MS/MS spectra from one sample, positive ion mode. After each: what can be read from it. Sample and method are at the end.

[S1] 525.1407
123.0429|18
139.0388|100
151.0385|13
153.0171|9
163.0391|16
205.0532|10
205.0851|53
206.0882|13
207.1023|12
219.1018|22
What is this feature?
Candidate ion formulas, none certain: C28H21N4O7+ (score 0.08, explains 95%). Low-mass fragments fit 139.0388 C7H7O3+. Retention time: 4.7 min.

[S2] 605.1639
123.0436|66 (C7H7O2+)
151.0365|17
151.0754|17 (C9H11O2+)
153.0184|29 (C7H5O4+)
163.0393|100 (C9H7O3+)
164.0434|13
285.0740|24
301.1052|17
303.0853|25
313.1041|13
What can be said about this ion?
Tentative composition C32H29O12+. Retention time: 4.8 min.

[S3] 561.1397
139.0390|35 (C7H7O3+)
153.0188|26 (C7H5O4+)
163.0382|8 (C9H7O3+)
171.0797|5
181.0504|9 (C9H9O4+)
205.0491|4 (C11H9O4+)
241.0859|100 (C15H13O3+)
242.0891|18
253.0860|10 (C16H13O3+)
391.1171|6 (C23H19O6+)
Annotation?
Tentatively O=C(OC1Cc2c(O)cc(O)c(C=Cc3ccccc3)c2OC1c1cc(O)c(O)c(O)c1)c1cc(O)c(O)c(O)c1 (C30H24O11, [M+H]+). Class: Flavonoids. Retention time: 4.9 min.
Ranked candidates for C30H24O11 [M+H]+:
  O=C(OC1Cc2c(O)cc(O)c(C=Cc3ccccc3)c2OC1c1cc(O)c(O)c(O)c1)c1cc(O)c(O)c(O)c1 (0.61)
  not listed (0.39)

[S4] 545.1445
123.0432|28
139.0396|22 (C7H7O3+)
147.0426|13
153.0177|59 (C7H5O4+)
154.0257|9
163.0382|10
241.0866|100 (C15H13O3+)
242.0886|21
253.0867|17 (C16H13O3+)
375.1247|13 (C23H19O5+)
Which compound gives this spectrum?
Tentative composition C30H25O10+. Retention time: 5.2 min.

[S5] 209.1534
105.0690|12
107.0865|7 (C8H11+)
121.1002|8
124.0517|7
125.0959|11 (C8H13O+ loss of C5H8O)
139.0751|27 (C8H11O2+ loss of C5H10)
149.0959|100 (C10H13O+ loss of C3H8O)
150.1010|9
151.1135|13
153.0930|12
Annotation?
Composition C13H21O2+; not identified further. Retention time: 5.5 min.
Ranked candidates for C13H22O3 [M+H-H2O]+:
  9-Epiblumenol B, CC1=CC(=O)CC(C)(C)C1(O)CCC(C)O (0.29)
  not listed (0.71)

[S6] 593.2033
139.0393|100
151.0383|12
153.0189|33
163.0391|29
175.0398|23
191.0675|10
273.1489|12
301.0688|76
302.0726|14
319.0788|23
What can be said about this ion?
Low-mass fragments fit 139.0393 C7H7O3+. Retention time: 5.8 min.

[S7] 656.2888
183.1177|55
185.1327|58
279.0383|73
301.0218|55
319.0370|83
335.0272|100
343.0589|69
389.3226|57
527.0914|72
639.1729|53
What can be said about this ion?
Unknown. Retention time: 6.0 min.

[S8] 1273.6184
147.0655|63 (C6H11O4+)
163.0602|100 (C6H11O5+)
279.1072|46 (C11H19O8+)
339.0925|44 (C12H19O11+)
401.3203|39 (C30H41+)
407.3322|45 (C29H43O+)
419.3318|94 (C30H43O+)
437.3426|37 (C30H45O2+)
489.3733|92 (C34H49O2+)
507.3841|92 (C34H51O3+)
Identity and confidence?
[M+H]+ of C62H96O27; a weak lead is Floratheasaponin H, CC=C(C)C(=O)OC1C(OC(C)=O)C2(CO)C(OC(C)=O)CC3(C)C(=CCC4C5(C)CCC(OC6OC(C(=O)O)C(O)C(OC7OCC(O)C(O)C7OC7OC(C)C(O)C(O)C7O)C6OC6OC(CO)C(O)C(O)C6O)C(C)(C)C5CCC43C)C2CC1(C)C or something close to it. Retention time: 6.0 min.

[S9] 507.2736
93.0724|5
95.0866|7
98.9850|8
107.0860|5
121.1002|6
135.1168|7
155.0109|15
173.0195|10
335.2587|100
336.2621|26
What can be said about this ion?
Low-mass fragments fit 135.1168 C10H15+, 107.0860 C8H11+. Retention time: 6.6 min.

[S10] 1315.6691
147.0649|40 (C6H11O4+)
163.0608|66 (C6H11O5+)
279.1068|33 (C11H19O8+)
401.3213|31 (C30H41+)
407.3311|58 (C29H43O+)
419.3313|100 (C30H43O+)
437.3413|81 (C30H45O2+)
489.3724|67 (C34H49O2+)
507.3832|54 (C34H51O3+)
585.3928|28
Identity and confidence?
C65H103O27+; most likely C65H102O27 as [M+H]+. No structure assigned. Retention time: 6.6 min.

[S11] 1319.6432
131.0487|30 (C9H7O+)
163.0600|34 (C6H11O5+)
407.3317|64 (C29H43O+)
419.3315|100 (C30H43O+)
420.3339|29
437.3422|88 (C30H45O2+)
489.3735|36 (C34H49O2+)
507.3837|34 (C34H51O3+)
567.3833|32
585.3939|43
Best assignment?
Tentative composition C67H99O26+. Class: Prenol lipids. Retention time: 6.7 min.

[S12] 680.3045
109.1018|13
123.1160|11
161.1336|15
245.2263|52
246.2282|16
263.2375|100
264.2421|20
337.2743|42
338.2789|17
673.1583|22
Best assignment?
Low-mass fragments fit 109.1018 C8H13+. Retention time: 6.7 min.

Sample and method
Source given for the study: food metagenome
Acquired on: maXis
Sample: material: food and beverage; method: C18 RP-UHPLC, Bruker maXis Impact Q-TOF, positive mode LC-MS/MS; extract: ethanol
Study: Global Foodomics dataset 3500
